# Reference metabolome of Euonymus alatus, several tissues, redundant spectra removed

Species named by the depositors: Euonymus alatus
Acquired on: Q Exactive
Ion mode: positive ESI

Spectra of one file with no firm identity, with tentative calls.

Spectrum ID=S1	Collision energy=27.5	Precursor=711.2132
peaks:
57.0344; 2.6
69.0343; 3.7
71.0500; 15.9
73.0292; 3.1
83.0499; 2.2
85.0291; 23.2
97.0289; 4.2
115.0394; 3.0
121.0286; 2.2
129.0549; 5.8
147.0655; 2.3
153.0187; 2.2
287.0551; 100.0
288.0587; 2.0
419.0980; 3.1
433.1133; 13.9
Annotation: C32H39O18+; most likely C32H38O18 as [M+H]+. No structure assigned.
Chance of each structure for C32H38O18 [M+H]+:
hermannioside B, CC1OC(Oc2cc(O)c3c(=O)c(OC4OCC(O)C(O)C4OC4OC(C)C(O)C(O)C4O)c(-c4ccc(O)cc4)oc3c2)C(O)C(O)C1O: 0.14
something else: 0.86
Annotated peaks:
m/z 433.1133 C21H21O10+
m/z 287.0551 C15H11O6+
m/z 129.0549 C6H9O3+
m/z 97.0289 C5H5O2+
m/z 85.0291 C4H5O2+
m/z 71.0500 C4H7O+

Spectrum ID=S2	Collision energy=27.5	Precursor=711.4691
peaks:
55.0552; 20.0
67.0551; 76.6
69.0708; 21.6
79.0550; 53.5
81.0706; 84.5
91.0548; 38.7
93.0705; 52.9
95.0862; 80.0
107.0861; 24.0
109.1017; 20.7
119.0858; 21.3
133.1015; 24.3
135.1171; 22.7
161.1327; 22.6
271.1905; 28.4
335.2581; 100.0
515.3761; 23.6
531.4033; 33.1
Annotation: Ranked ion formulas (unconfirmed): C39H67O11+ (80% of fragment height). If right, neutral C39H66O11, [M+H]+. Assuming C39H67O11+: main product ions: 515.3761 C32H51O5+, 335.2581 C21H35O3+, 271.1905 C15H27O4+, 161.1327 C12H17+, 135.1171 C10H15+, 133.1015 C10H13+, 119.0858 C9H11+, 109.1017 C8H13+, 107.0861 C8H11+, 95.0862 C7H11+, 93.0705 C7H9+, 91.0548 C7H7+, 81.0706 C6H9+, 79.0550 C6H7+, 69.0708 C5H9+, 67.0551 C5H7+, 55.0552 C4H7+.

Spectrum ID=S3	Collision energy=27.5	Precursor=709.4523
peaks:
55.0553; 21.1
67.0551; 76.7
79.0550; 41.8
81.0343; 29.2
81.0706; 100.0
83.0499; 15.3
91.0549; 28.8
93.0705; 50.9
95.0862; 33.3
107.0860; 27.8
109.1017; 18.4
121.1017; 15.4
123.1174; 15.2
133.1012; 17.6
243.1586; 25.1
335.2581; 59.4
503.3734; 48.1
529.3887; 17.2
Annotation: Tentative composition C39H65O11+.
Annotated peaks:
m/z 529.3887 C33H53O5+
m/z 503.3734 C31H51O5+
m/z 335.2581 C21H35O3+
m/z 133.1012 C10H13+
m/z 123.1174 C9H15+
m/z 121.1017 C9H13+
m/z 109.1017 C8H13+
m/z 107.0860 C8H11+
m/z 95.0862 C7H11+
m/z 93.0705 C7H9+
m/z 91.0549 C7H7+
m/z 83.0499 C5H7O+
m/z 81.0706 C6H9+
m/z 81.0343 C5H5O+
m/z 79.0550 C6H7+
m/z 67.0551 C5H7+
m/z 55.0553 C4H7+

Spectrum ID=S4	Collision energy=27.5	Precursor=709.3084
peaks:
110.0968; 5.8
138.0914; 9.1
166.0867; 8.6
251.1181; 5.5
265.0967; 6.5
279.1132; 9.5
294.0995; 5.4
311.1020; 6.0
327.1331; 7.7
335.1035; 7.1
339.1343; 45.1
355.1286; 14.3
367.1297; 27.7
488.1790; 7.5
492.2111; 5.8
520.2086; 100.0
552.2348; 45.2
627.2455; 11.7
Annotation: Small ions: 138.0914 C8H12NO+, 110.0968 C7H12N+.

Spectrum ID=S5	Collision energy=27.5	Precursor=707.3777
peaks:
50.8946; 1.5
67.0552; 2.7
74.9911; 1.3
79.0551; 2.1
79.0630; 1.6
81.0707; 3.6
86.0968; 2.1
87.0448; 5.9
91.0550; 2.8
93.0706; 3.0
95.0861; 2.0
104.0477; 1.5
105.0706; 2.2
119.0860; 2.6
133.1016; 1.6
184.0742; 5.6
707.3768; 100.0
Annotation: Small ions: 133.1016 C10H13+, 119.0860 C9H11+, 105.0706 C8H9+, 95.0861 C7H11+, 93.0706 C7H9+, 91.0550 C7H7+, 87.0448 C4H7O2+, 86.0968 C5H12N+, 81.0707 C6H9+, 79.0551 C6H7+.

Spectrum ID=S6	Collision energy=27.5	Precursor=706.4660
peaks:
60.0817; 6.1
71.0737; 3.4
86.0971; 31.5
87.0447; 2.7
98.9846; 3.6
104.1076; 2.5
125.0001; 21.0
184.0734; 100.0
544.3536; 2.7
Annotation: Composition C36H69NO10P+; not identified further. Class: Glycerophospholipids.
Annotated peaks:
m/z 184.0734 C5H15NO4P+
m/z 125.0001 C2H6O4P+
m/z 86.0971 C5H12N+
m/z 60.0817 C3H10N+

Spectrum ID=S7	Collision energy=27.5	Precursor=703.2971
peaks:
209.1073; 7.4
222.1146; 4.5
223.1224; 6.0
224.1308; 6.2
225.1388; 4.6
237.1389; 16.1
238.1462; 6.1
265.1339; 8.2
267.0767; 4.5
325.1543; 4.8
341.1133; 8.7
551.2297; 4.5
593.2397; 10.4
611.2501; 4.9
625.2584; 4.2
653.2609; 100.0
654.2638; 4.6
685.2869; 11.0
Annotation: C37H43N4O10+; most likely C37H42N4O10 as [M+H]+. No structure assigned.
Chance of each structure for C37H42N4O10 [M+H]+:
CCC1c2cc3[nH]c(c(C(=O)C(=O)OC)c4nc(cc5[nH]c(cc(n2)C1C)c(C(C)=O)c5C)C(C)(O)C4(O)CCC(=O)OC)c(C(=O)OC)c3C: 0.16
CCC1(O)c2cc3[nH]c(c(C(=O)C(=O)OC)c4nc(cc5[nH]c(cc(n2)C1(C)O)c(C(C)=O)c5C)C(C)C4CCC(=O)OC)c(C(=O)OC)c3C: 0.10
something else: 0.74
Annotated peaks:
m/z 685.2869 C37H41N4O9+ (H2O lost)
m/z 653.2609 C36H37N4O8+ (CH6O2 lost)
m/z 625.2584 C36H37N2O8+ (CH6N2O2 lost)
m/z 611.2501 C34H35N4O7+ (C3H8O3 lost)
m/z 341.1133 C18H17N2O5+
m/z 267.0767 C15H11N2O3+
m/z 265.1339 C17H17N2O+
m/z 237.1389 C16H17N2+
m/z 225.1388 C15H17N2+
m/z 209.1073 C14H13N2+

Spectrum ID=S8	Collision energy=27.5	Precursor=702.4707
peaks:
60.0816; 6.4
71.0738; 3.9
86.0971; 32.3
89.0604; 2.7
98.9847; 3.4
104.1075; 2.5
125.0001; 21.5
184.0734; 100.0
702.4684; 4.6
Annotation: Tentative composition C37H69NO9P+.
Annotated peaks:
m/z 702.4684 C37H69NO9P+ (precursor)
m/z 184.0734 C5H15NO4P+
m/z 125.0001 C2H6O4P+
m/z 86.0971 C5H12N+
m/z 60.0816 C3H10N+

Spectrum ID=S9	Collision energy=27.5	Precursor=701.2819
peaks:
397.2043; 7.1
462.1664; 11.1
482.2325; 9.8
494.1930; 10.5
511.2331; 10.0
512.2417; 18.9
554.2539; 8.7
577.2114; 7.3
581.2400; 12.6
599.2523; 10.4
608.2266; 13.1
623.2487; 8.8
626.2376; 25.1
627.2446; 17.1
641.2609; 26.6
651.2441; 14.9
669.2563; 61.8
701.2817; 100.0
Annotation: C37H41N4O10+; most likely C37H40N4O10 as [M+H]+. No structure assigned.
Annotated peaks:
m/z 701.2817 C37H41N4O10+ (precursor)
m/z 669.2563 C36H37N4O9+ (CH4O lost)
m/z 641.2609 C35H37N4O8+ (C2H4O2 lost)
m/z 627.2446 C34H35N4O8+ (C3H6O2 lost)
m/z 626.2376 C34H34N4O8+•
m/z 623.2487 C32H37N3O10+•
m/z 608.2266 C31H34N3O10+ (C6H7N lost)
m/z 599.2523 C33H35N4O7+
m/z 577.2114 C35H31NO7+•
m/z 512.2417 C27H34N3O7+
m/z 511.2331 C29H35O8+
m/z 494.1930 C26H28N3O7+
m/z 462.1664 C25H24N3O6+
m/z 397.2043 C25H25N4O+

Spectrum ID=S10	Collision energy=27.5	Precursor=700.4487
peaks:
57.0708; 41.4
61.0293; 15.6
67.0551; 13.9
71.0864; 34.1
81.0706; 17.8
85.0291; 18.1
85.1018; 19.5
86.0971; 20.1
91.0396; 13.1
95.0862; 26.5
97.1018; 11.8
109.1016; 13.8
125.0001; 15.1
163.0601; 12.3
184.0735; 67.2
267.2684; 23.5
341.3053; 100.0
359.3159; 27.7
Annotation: Small ions: 109.1016 C8H13+, 97.1018 C7H13+, 95.0862 C7H11+, 91.0396 C3H7O3+, 86.0971 C5H12N+, 85.1018 C6H13+, 85.0291 C4H5O2+, 81.0706 C6H9+.

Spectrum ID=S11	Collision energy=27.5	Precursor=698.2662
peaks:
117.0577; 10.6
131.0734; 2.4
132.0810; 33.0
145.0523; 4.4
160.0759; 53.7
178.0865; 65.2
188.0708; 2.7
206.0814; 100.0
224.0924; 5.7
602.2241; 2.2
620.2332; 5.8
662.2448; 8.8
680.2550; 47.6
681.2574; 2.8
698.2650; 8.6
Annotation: Tentative composition C32H44NO16+.
Annotated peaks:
m/z 698.2650 C32H44NO16+ (precursor)
m/z 680.2550 C32H42NO15+ (H2O lost)
m/z 662.2448 C32H40NO14+ (2 H2O lost)
m/z 224.0924 C11H14NO4+
m/z 206.0814 C11H12NO3+
m/z 178.0865 C10H12NO2+
m/z 160.0759 C10H10NO+
m/z 132.0810 C9H10N+
m/z 117.0577 C8H7N+•

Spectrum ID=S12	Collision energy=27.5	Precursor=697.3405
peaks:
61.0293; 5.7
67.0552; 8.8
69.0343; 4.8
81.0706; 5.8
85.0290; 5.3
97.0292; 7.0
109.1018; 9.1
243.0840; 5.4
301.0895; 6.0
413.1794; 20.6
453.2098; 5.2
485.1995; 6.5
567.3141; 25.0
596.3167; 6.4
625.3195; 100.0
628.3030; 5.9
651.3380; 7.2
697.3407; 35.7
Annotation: Small ions: 109.1018 C8H13+, 97.0292 C5H5O2+, 85.0290 C4H5O2+, 81.0706 C6H9+. Ranked ion formulas (unconfirmed): C33H54NaO14+ (87% of fragment height).

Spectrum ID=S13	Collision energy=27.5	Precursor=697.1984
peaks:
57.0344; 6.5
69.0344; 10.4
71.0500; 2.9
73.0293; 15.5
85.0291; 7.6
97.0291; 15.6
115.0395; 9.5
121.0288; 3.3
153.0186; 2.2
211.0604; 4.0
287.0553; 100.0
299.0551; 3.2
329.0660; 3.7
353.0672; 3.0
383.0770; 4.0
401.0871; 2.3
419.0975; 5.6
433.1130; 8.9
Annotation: [M+H]+ of C31H36O18; a weak lead is CC1OC(Oc2cc(O)c3c(=O)c(OC4OC(CO)C(O)C4OC4OCC(O)C(O)C4O)c(-c4ccc(O)cc4)oc3c2)C(O)C(O)C1O or something close to it.
Annotated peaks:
m/z 433.1130 C21H21O10+
m/z 419.0975 C20H19O10+
m/z 383.0770 C20H15O8+
m/z 287.0553 C15H11O6+
m/z 211.0604 C10H11O5+
m/z 115.0395 C5H7O3+
m/z 97.0291 C5H5O2+
m/z 85.0291 C4H5O2+
m/z 73.0293 C3H5O2+
m/z 69.0344 C4H5O+
m/z 57.0344 C3H5O+

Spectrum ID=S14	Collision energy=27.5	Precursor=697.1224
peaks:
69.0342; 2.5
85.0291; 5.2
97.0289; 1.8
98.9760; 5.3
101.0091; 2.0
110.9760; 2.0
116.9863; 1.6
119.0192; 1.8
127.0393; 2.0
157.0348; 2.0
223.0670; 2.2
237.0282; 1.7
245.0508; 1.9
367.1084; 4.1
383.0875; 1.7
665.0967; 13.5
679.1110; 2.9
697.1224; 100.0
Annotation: Losses from the precursor: CH4O to 665.0967. Small ions: 127.0393 C6H7O3+, 97.0289 C5H5O2+, 85.0291 C4H5O2+, 69.0342 C4H5O+.

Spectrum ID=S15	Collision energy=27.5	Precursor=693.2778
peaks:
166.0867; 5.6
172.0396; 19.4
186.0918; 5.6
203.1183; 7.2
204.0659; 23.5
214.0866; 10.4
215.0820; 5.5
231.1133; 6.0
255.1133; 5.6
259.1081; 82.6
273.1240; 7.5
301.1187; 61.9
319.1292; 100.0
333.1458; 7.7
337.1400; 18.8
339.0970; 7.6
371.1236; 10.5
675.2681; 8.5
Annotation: Tentative composition C35H41N4O11+.
Annotated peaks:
m/z 675.2681 C35H39N4O10+ (H2O lost)
m/z 371.1236 C19H19N2O6+
m/z 337.1400 C16H21N2O6+
m/z 333.1458 C17H21N2O5+
m/z 319.1292 C16H19N2O5+
m/z 301.1187 C16H17N2O4+
m/z 273.1240 C15H17N2O3+
m/z 259.1081 C14H15N2O3+
m/z 255.1133 C15H15N2O2+
m/z 231.1133 C13H15N2O2+
m/z 215.0820 C12H11N2O2+
m/z 214.0866 C13H12NO2+
m/z 204.0659 C11H10NO3+
m/z 203.1183 C12H15N2O+
m/z 186.0918 C12H12NO+
m/z 172.0396 C10H6NO2+
m/z 166.0867 C9H12NO2+

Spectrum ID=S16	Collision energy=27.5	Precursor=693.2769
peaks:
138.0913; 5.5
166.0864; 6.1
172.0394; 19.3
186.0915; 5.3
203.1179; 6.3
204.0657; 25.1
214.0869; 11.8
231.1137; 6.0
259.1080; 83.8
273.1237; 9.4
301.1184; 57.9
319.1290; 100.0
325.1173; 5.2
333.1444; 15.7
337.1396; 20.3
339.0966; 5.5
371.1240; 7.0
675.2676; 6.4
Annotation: Tentative composition C35H41N4O11+.
Annotated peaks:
m/z 675.2676 C35H39N4O10+ (H2O lost)
m/z 371.1240 C19H19N2O6+
m/z 337.1396 C16H21N2O6+
m/z 333.1444 C17H21N2O5+
m/z 319.1290 C16H19N2O5+
m/z 301.1184 C16H17N2O4+
m/z 273.1237 C15H17N2O3+
m/z 259.1080 C14H15N2O3+
m/z 231.1137 C13H15N2O2+
m/z 214.0869 C13H12NO2+
m/z 204.0657 C11H10NO3+
m/z 203.1179 C12H15N2O+
m/z 186.0915 C12H12NO+
m/z 172.0394 C10H6NO2+
m/z 166.0864 C9H12NO2+
m/z 138.0913 C8H12NO+

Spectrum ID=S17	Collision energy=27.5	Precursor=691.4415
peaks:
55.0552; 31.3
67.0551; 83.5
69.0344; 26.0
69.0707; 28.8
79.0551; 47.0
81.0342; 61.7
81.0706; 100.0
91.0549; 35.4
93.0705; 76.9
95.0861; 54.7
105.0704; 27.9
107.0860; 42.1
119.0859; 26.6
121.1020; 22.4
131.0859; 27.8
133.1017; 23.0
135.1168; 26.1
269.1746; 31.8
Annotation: Tentative composition C39H63O10+.
Annotated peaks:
m/z 269.1746 C15H25O4+
m/z 135.1168 C10H15+
m/z 133.1017 C10H13+
m/z 131.0859 C10H11+
m/z 121.1020 C9H13+
m/z 119.0859 C9H11+
m/z 107.0860 C8H11+
m/z 105.0704 C8H9+
m/z 95.0861 C7H11+
m/z 93.0705 C7H9+
m/z 91.0549 C7H7+
m/z 81.0706 C6H9+
m/z 81.0342 C5H5O+
m/z 79.0551 C6H7+
m/z 69.0707 C5H9+
m/z 69.0344 C4H5O+
m/z 67.0551 C5H7+
m/z 55.0552 C4H7+

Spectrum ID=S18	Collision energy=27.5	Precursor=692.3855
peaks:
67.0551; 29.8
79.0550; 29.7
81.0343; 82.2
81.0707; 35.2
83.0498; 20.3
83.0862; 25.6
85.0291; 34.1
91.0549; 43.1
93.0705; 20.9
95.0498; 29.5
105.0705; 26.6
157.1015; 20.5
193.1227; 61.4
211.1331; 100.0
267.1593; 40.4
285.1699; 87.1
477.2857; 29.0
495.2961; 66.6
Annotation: A weak lead: MGDG 24:4;O4, C33H54O14, [M+NH4]+.
Annotated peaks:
m/z 495.2961 C27H43O8+
m/z 285.1699 C15H25O5+
m/z 267.1593 C15H23O4+
m/z 211.1331 C12H19O3+
m/z 193.1227 C12H17O2+
m/z 157.1015 C12H13+
m/z 105.0705 C8H9+
m/z 95.0498 C6H7O+
m/z 93.0705 C7H9+
m/z 91.0549 C7H7+
m/z 85.0291 C4H5O2+
m/z 83.0862 C6H11+
m/z 83.0498 C5H7O+
m/z 81.0707 C6H9+
m/z 81.0343 C5H5O+
m/z 79.0550 C6H7+
m/z 67.0551 C5H7+

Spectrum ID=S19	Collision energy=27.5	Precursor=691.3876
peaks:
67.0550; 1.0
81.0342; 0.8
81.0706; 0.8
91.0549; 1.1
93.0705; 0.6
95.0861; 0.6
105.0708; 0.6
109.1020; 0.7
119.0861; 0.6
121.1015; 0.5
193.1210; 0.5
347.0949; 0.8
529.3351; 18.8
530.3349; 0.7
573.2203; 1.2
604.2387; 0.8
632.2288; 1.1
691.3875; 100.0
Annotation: Tentative composition C32H60NaO14+.
Annotated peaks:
m/z 691.3875 C32H60NaO14+ (precursor)
m/z 529.3351 C26H50NaO9+
m/z 347.0949 C12H20NaO10+
m/z 91.0549 C7H7+
m/z 81.0706 C6H9+
m/z 81.0342 C5H5O+
m/z 67.0550 C5H7+

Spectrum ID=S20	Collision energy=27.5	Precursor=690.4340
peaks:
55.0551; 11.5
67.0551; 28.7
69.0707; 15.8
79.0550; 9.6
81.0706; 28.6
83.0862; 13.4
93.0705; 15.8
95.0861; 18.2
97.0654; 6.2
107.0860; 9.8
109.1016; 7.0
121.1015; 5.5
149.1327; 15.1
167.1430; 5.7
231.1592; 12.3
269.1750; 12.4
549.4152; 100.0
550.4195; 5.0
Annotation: Tentative composition C35H65NO10P+.
Annotated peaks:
m/z 549.4152 C33H57O6+
m/z 269.1750 C15H25O4+
m/z 231.1592 C12H23O4+
m/z 167.1430 C11H19O+
m/z 149.1327 C11H17+
m/z 121.1015 C9H13+
m/z 109.1016 C8H13+
m/z 107.0860 C8H11+
m/z 97.0654 C6H9O+
m/z 95.0861 C7H11+
m/z 93.0705 C7H9+
m/z 83.0862 C6H11+
m/z 81.0706 C6H9+
m/z 79.0550 C6H7+
m/z 69.0707 C5H9+
m/z 67.0551 C5H7+
m/z 55.0551 C4H7+

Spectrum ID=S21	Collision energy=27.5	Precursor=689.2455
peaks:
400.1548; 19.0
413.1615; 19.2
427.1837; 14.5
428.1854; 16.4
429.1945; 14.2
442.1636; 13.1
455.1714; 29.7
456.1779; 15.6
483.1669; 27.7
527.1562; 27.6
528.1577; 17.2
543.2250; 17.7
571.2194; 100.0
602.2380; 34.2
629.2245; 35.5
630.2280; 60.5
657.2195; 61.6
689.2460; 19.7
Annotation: Losses from the precursor: CH4O to 657.2195, C2H4O2 to 629.2245.

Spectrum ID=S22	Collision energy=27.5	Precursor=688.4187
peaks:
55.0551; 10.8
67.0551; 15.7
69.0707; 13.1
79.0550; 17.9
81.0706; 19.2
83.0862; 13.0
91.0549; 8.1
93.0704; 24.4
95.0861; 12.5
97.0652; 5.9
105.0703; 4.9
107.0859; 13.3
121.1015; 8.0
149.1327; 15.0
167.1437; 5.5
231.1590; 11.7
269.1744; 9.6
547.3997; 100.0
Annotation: Tentative composition C35H63NO10P+.
Annotated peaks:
m/z 547.3997 C33H55O6+
m/z 231.1590 C12H23O4+
m/z 167.1437 C11H19O+
m/z 149.1327 C11H17+
m/z 121.1015 C9H13+
m/z 107.0859 C8H11+
m/z 105.0703 C8H9+
m/z 97.0652 C6H9O+
m/z 95.0861 C7H11+
m/z 93.0704 C7H9+
m/z 91.0549 C7H7+
m/z 83.0862 C6H11+
m/z 81.0706 C6H9+
m/z 79.0550 C6H7+
m/z 69.0707 C5H9+
m/z 67.0551 C5H7+
m/z 55.0551 C4H7+

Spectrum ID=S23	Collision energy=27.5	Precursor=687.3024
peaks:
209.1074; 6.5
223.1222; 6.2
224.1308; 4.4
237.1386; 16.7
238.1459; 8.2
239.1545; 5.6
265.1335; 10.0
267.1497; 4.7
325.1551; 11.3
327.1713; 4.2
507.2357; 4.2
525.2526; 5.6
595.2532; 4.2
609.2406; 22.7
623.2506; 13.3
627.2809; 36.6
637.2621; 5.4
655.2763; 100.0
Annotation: C37H43N4O9+; most likely C37H42N4O9 as [M+H]+. No structure assigned.
Annotated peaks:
m/z 655.2763 C36H39N4O8+ (CH4O lost)
m/z 627.2809 C35H39N4O7+ (C2H4O2 lost)
m/z 623.2506 C35H35N4O7+ (C2H8O2 lost)
m/z 507.2357 C25H35N2O9+
m/z 327.1713 C19H23N2O3+
m/z 325.1551 C19H21N2O3+
m/z 267.1497 C17H19N2O+
m/z 265.1335 C17H17N2O+
m/z 239.1545 C16H19N2+
m/z 237.1386 C16H17N2+
m/z 209.1074 C14H13N2+

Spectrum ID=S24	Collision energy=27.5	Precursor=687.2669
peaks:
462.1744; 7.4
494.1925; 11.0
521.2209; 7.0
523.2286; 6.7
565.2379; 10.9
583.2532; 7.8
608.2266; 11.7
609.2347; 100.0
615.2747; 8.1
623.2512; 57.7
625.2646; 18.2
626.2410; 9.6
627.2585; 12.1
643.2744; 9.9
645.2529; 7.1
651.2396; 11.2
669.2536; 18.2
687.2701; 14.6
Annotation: Losses from the precursor: CH2O2 + H2O to 623.2512.

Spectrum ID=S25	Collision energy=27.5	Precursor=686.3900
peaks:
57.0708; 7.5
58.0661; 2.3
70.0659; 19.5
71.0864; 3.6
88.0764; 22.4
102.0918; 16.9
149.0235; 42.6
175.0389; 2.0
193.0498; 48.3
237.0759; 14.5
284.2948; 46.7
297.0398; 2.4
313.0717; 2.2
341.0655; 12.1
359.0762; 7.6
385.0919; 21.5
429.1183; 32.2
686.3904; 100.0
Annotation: Ranked ion formulas (unconfirmed): C38H56NO10+ (91% of fragment height). If right, neutral C38H55NO10, [M+H]+. Assuming C38H56NO10+: peaks explained: 429.1183 C22H21O9+, 385.0919 C20H17O8+, 359.0762 C18H15O8+, 341.0655 C18H13O7+, 313.0717 C17H13O6+, 297.0398 C16H9O6+, 284.2948 C18H38NO+, 237.0759 C12H13O5+, 193.0498 C10H9O4+, 175.0389 C10H7O3+, 149.0235 C8H5O3+, 102.0918 C5H12NO+, 88.0764 C4H10NO+, 71.0864 C5H11+, 70.0659 C4H8N+, 58.0661 C3H8N+, 57.0708 C4H9+.
